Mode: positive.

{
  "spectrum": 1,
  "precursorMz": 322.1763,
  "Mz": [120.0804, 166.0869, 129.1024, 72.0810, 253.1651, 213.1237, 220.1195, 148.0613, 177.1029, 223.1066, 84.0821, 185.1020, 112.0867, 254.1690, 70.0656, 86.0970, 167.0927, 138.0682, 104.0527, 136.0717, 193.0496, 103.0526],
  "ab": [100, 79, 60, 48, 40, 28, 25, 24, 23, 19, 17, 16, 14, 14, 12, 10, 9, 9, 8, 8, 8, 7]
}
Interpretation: C16H24N3O4+; most likely C16H23N3O4 as [M+H]+. No structure assigned. RT 209 s.
Fragment ions: 70.0656: C4H8N+; 72.0810: C4H10N+; 86.0970: C5H12N+; 112.0867: C5H10N3+; 120.0804: C8H10N+; 129.1024: C6H13N2O+; 136.0717: C3H10N3O3+; 148.0613: C5H10NO4+; 166.0869: C9H12NO2+; 177.1029: C10H13N2O+; 193.0496: C10H9O4+; 213.1237: C10H17N2O3+; 220.1195: C12H16N2O2+•; 223.1066: C11H15N2O3+ (loss of C5H9NO)
Ranked candidates for C16H23N3O4 [M+H]+: Val-Gly-Phe, CC(C)C(N)C(=O)NCC(=O)NC(Cc1ccccc1)C(=O)O 16%; something else 84%

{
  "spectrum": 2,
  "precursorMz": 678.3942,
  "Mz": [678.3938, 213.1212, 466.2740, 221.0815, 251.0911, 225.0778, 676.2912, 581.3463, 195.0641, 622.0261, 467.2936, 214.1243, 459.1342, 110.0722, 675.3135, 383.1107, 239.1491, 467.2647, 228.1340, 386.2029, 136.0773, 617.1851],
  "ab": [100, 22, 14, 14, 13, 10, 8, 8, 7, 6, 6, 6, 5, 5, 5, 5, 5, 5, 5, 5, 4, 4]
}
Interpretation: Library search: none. Formula: undetermined. RT 224 s.

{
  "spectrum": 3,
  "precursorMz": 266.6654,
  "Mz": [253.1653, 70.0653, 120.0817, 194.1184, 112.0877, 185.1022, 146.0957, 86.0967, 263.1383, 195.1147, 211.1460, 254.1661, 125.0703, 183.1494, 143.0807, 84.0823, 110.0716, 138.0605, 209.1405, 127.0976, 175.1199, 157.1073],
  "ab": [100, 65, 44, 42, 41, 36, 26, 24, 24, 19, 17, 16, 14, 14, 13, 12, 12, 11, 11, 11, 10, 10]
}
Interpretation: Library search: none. Formula: undetermined. RT 217 s.

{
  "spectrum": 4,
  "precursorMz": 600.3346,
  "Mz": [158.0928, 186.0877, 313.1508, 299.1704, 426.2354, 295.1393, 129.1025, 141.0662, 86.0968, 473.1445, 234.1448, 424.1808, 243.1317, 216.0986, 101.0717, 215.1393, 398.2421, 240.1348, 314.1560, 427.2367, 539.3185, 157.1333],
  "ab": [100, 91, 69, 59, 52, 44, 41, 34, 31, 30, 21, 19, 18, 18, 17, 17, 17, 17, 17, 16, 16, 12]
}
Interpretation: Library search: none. Formula: undetermined. Low-mass fragments fit 157.1333 C8H17N2O+, 129.1025 C6H13N2O+, 86.0968 C5H12N+. RT 228 s.

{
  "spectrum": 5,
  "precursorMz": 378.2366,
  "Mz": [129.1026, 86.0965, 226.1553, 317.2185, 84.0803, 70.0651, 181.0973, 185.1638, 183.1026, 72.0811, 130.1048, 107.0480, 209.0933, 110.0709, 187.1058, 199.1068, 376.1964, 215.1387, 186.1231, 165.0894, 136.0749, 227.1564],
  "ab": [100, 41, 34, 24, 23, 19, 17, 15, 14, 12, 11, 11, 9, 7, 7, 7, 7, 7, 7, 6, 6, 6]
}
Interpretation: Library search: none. Formula: undetermined. Low-mass fragments fit 129.1026 C6H13N2O+, 110.0709 C5H8N3+, 86.0965 C5H12N+, 84.0803 C5H10N+, 72.0811 C4H10N+, 70.0651 C4H8N+. RT 217 s.

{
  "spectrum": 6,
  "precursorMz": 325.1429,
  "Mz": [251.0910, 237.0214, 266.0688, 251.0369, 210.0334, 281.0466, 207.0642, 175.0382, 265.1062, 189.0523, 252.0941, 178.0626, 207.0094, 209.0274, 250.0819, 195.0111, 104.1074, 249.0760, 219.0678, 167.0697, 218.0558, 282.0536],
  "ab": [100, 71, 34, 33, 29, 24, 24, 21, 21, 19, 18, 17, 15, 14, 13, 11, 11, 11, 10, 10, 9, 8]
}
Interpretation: Probably not a sample metabolite as such: calcium adduct ion, CaC14H25N2O4+. RT 219 s.

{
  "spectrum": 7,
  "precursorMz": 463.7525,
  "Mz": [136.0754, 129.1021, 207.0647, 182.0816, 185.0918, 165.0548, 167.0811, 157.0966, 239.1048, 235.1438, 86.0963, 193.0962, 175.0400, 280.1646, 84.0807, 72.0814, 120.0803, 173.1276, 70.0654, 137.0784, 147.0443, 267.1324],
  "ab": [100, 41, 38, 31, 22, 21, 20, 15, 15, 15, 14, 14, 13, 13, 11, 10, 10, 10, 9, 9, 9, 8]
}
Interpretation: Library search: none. Formula: undetermined. Low-mass fragments fit 129.1021 C6H13N2O+, 120.0803 C8H10N+, 86.0963 C5H12N+, 84.0807 C5H10N+, 72.0814 C4H10N+, 70.0654 C4H8N+. RT 222 s.

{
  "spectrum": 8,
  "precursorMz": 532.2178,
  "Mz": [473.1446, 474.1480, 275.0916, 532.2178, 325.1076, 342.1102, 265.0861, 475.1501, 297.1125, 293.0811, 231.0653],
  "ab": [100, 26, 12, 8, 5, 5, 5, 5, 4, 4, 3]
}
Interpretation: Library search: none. Formula candidates: C27H34NO10+ 0.54. Assuming C27H34NO10+: assigned ions: 473.1446 C24H25O10+, 325.1076 C19H17O5+, 297.1125 C18H17O4+, 275.0916 C15H15O5+, 265.0861 C17H13O3+. Neutral losses: C3H9N to 473.1446. RT 214 s.

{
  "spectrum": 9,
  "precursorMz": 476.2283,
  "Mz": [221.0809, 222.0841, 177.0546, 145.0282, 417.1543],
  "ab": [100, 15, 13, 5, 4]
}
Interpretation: Best ion formula, uncertain: C25H34NO8+. RT 214 s.
Fragment ions: 145.0282: C9H5O2+; 177.0546: C10H9O3+; 221.0809: C12H13O4+; 417.1543: C22H25O8+ (loss of C3H9N)

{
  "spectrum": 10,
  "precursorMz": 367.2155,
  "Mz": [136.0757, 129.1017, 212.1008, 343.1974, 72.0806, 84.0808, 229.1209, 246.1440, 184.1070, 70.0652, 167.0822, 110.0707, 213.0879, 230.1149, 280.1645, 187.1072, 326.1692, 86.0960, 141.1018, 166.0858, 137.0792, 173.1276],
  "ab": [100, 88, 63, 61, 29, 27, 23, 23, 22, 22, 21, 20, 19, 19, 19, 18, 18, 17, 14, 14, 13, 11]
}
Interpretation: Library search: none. Formula: undetermined. Low-mass fragments fit 136.0757 C8H10NO+, 110.0707 C5H8N3+, 86.0960 C5H12N+, 84.0808 C5H10N+, 72.0806 C4H10N+, 70.0652 C4H8N+. RT 211 s.

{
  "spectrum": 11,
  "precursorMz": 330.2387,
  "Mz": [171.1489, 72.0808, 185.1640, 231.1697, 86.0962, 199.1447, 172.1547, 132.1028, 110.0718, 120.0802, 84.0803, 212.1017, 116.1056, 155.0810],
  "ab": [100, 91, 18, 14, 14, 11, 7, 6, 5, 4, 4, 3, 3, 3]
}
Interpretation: C16H32N3O4+; most likely C16H31N3O4 as [M+H]+. No structure assigned. RT 214 s.
Fragment ions: 72.0808: C4H10N+; 84.0803: C5H10N+; 86.0962: C5H12N+; 110.0718: C5H8N3+; 120.0802: C8H10N+; 132.1028: C6H14NO2+; 171.1489: C9H19N2O+; 185.1640: C10H21N2O+; 199.1447: C10H19N2O2+; 231.1697: C11H23N2O3+ (loss of C5H9NO)
Ranked candidates for C16H31N3O4 [M+H]+: Val-Val-Leu, CC(C)CC(NC(=O)C(NC(=O)C(N)C(C)C)C(C)C)C(=O)O 29%; Val-Val-Ile, CCC(C)C(NC(=O)C(NC(=O)C(N)C(C)C)C(C)C)C(=O)O 18%; something else 53%

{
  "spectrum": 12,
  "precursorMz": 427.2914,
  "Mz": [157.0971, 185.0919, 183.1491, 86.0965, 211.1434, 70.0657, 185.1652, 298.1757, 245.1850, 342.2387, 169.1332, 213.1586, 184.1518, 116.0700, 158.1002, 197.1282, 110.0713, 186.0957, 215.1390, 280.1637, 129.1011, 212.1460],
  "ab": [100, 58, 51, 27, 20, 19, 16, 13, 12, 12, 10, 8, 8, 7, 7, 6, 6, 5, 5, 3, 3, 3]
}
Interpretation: Best ion formula, uncertain: C21H39N4O5+. RT 226 s.
Fragment ions: 70.0657: C4H8N+; 86.0965: C5H12N+; 110.0713: C5H8N3+; 116.0700: C5H10NO2+; 157.0971: C7H13N2O2+; 169.1332: C9H17N2O+; 183.1491: C10H19N2O+; 185.0919: C8H13N2O3+; 185.1652: C10H21N2O+; 197.1282: C10H17N2O2+; 211.1434: C11H19N2O2+; 213.1586: C11H21N2O2+; 215.1390: C10H19N2O3+; 245.1850: C12H25N2O3+; 298.1757: C14H24N3O4+; 342.2387: C17H32N3O4+ (loss of C4H7NO)

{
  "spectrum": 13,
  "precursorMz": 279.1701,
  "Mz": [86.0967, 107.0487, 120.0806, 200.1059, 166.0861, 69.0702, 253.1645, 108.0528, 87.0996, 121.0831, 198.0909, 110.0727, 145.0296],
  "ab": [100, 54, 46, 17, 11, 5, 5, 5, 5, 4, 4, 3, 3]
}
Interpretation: [M+H]+ of C15H22N2O3; probably H-Ile-Phe, CCC(C)C(N)C(=O)NC(Cc1ccccc1)C(=O)O or a near isomer. Class: Carboxylic acids and derivatives. RT 214 s.
Fragment ions: 69.0702: C5H9+; 86.0967: C5H12N+; 107.0487: C7H7O+; 120.0806: C8H10N+; 166.0861: C9H12NO2+; 200.1059: C13H14NO+ (loss of C2H9NO2)
Ranked candidates for C15H22N2O3 [M+H]+: H-Leu-Phe-OH, CC(C)CC(N)C(=O)NC(Cc1ccccc1)C(=O)O 30%; H-Ile-Phe, CCC(C)C(N)C(=O)NC(Cc1ccccc1)C(=O)O 12%; something else 58%

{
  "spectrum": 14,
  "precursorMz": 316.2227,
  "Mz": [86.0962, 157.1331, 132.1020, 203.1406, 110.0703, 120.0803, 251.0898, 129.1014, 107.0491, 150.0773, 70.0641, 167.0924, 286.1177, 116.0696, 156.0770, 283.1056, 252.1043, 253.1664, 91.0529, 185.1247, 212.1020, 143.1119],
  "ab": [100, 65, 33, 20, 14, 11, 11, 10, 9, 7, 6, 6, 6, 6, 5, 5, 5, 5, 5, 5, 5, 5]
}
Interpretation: [M+H]+ of C15H29N3O4; a weak lead is Ala-Leu-Ile, CCC(C)C(NC(=O)C(CC(C)C)NC(=O)C(C)N)C(=O)O or something close to it. RT 224 s.
Fragment ions: 70.0641: C4H8N+; 86.0962: C5H12N+; 107.0491: C7H7O+; 110.0703: C5H8N3+; 116.0696: C5H10NO2+; 120.0803: C8H10N+; 129.1014: C6H13N2O+; 132.1020: C6H14NO2+; 156.0770: C6H10N3O2+; 157.1331: C8H17N2O+; 203.1406: C12H17N3+•

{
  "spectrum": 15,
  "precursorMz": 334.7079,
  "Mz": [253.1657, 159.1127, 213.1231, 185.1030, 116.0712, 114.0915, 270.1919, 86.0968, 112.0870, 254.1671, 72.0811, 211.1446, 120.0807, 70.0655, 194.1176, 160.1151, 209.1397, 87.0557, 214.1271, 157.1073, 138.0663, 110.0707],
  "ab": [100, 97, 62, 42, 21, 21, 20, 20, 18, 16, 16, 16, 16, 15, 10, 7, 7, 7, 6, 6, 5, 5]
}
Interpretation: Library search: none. Formula: undetermined. Low-mass fragments fit 120.0807 C8H10N+, 116.0712 C5H10NO2+, 114.0915 C6H12NO+, 110.0707 C5H8N3+, 87.0557 C3H7N2O+, 86.0968 C5H12N+, 72.0811 C4H10N+, 70.0655 C4H8N+. RT 207 s.

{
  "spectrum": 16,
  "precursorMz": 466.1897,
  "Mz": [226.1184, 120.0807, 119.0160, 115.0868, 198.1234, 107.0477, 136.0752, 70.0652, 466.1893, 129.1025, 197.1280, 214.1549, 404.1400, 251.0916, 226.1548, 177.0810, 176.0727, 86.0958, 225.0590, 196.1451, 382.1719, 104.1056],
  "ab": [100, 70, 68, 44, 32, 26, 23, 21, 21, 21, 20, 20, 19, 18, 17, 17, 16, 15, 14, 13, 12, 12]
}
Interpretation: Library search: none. Formula: undetermined. Low-mass fragments fit 129.1025 C6H13N2O+, 120.0807 C8H10N+, 115.0868 C5H11N2O+, 86.0958 C5H12N+, 70.0652 C4H8N+. RT 227 s.

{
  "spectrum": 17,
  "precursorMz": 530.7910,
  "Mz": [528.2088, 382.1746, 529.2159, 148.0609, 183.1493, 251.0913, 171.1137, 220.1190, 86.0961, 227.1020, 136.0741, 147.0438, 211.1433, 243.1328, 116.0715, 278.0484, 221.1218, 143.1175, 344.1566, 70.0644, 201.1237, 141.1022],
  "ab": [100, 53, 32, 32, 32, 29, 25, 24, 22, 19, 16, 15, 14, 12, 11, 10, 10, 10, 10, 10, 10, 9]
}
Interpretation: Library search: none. Formula: undetermined. Low-mass fragments fit 141.1022 C7H13N2O+, 86.0961 C5H12N+, 70.0644 C4H8N+. RT 210 s.

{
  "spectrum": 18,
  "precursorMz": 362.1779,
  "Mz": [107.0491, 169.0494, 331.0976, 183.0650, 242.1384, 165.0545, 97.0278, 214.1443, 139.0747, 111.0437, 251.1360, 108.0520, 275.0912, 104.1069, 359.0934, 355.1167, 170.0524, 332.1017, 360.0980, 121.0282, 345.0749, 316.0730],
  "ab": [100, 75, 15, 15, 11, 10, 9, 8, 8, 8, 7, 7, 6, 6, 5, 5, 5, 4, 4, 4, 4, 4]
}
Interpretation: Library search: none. Formula: undetermined. Low-mass fragments fit 107.0491 C7H7O+, 104.1069 C5H14NO+. RT 226 s.

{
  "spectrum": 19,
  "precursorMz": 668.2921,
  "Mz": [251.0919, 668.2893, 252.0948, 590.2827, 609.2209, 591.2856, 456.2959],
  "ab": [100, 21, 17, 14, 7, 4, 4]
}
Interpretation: Best ion formula, uncertain: C32H46NO14+. RT 208 s.
Fragment ions: 251.0919: C13H15O5+; 668.2893: precursor
Ranked candidates for C32H42O14 [M+NH4]+: COc1cc(C=CC(=O)OCCOCCOCCOCCOCCOC(=O)C=Cc2cc(OC)c(O)c(OC)c2)cc(OC)c1O (in silico) 20%; something else 80%

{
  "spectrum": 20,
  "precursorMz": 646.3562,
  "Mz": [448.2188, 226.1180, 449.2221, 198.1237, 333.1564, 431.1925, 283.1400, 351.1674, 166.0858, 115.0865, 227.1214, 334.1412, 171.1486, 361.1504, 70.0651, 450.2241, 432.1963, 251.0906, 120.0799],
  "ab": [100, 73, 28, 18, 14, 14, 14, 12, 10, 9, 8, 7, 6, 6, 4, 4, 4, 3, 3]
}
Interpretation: [M+H]+ of C31H47N7O8; probably CC(C)C(N)C(=O)NC(C(=O)N1CCCC1C(=O)NC(CCC(N)=O)C(=O)NCC(=O)NC(Cc1ccccc1)C(=O)O)C(C)C or a near isomer. Class: Polypeptides. RT 227 s.
Fragment ions: 70.0651: C4H8N+; 115.0865: C5H11N2O+; 166.0858: C9H12NO2+; 171.1486: C9H19N2O+; 198.1237: C9H16N3O2+; 226.1180: C10H16N3O3+; 283.1400: C12H19N4O4+; 333.1564: C16H21N4O4+; 334.1412: C17H16N7O+; 361.1504: C17H21N4O5+; 431.1925: C21H27N4O6+; 448.2188: C21H30N5O6+
Ranked candidates for C31H47N7O8 [M+H]+: CC(C)C(N)C(=O)NC(C(=O)N1CCCC1C(=O)NC(CCC(N)=O)C(=O)NCC(=O)NC(Cc1ccccc1)C(=O)O)C(C)C 77%; something else 23%

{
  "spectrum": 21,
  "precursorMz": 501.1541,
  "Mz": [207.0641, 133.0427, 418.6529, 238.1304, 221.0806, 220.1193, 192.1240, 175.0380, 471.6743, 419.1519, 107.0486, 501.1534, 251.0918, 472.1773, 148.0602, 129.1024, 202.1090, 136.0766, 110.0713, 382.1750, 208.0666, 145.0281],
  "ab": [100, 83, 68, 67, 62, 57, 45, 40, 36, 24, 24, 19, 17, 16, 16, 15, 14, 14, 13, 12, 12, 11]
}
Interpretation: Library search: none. Formula: undetermined. Low-mass fragments fit 129.1024 C6H13N2O+. RT 218 s.

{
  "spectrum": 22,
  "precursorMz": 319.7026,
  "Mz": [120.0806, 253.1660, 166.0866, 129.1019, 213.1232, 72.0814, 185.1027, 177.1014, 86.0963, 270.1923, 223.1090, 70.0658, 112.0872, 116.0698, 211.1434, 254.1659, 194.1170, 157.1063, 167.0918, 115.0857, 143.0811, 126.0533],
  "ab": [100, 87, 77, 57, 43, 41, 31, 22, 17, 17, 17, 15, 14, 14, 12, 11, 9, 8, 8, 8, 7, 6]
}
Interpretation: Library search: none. Formula: undetermined. Low-mass fragments fit 116.0698 C5H10NO2+, 115.0857 C5H11N2O+, 86.0963 C5H12N+, 72.0814 C4H10N+, 70.0658 C4H8N+. RT 208 s.

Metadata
Source given for the study: food metagenome
Mass spectrometer: maXis
Preparation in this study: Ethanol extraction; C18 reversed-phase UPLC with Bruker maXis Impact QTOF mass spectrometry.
Material: food
Extract: ethanol
Method: C18 RP-UPLC, Bruker maXis Impact QTOF
Study: ONR - Human Diet - QTOF
MassIVE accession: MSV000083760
